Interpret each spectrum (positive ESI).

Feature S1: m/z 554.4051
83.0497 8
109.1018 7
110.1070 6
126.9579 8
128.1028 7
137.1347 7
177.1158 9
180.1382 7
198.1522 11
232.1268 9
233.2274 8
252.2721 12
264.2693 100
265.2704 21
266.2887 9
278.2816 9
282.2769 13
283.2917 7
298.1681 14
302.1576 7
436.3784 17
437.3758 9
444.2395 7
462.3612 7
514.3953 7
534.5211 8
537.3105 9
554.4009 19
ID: By mass alone: 109.1018 C8H13+. No confident formula. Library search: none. Eluted at 9.6 min.

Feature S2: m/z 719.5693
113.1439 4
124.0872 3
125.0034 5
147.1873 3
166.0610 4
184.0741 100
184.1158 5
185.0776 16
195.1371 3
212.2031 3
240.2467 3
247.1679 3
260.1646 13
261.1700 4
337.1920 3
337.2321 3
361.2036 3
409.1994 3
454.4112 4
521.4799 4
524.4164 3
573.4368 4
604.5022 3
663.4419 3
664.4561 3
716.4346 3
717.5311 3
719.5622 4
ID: Likely the lipid SM 34:1;O3 (C39H79N2O7P, [M+H]+). Eluted at 9.9 min.
Fragment ions: m/z 719.5622 C39H80N2O7P+ precursor; m/z 260.1646 C16H22NO2+; m/z 184.0741 C5H15NO4P+

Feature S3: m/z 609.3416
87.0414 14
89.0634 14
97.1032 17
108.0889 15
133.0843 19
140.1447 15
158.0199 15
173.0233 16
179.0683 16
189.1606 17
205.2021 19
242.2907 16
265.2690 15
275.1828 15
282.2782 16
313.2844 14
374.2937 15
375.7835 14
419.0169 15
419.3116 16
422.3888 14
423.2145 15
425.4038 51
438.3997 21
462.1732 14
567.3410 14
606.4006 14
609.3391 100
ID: By mass alone: 140.1447 C9H18N+. No confident formula. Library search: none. Eluted at 10.1 min.

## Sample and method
Species named by the depositors: Homo sapiens
MS platform: maXis
Preparation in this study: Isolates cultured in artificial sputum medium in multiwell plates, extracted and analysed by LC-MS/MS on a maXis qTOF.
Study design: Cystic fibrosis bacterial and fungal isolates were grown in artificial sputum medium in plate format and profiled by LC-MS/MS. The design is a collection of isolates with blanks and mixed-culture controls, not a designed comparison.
Medium: artificial sputum medium
Material: culture
Study: CF Strains ASM Media
Tags: Cystic Fibrosis, isolates, pathogen
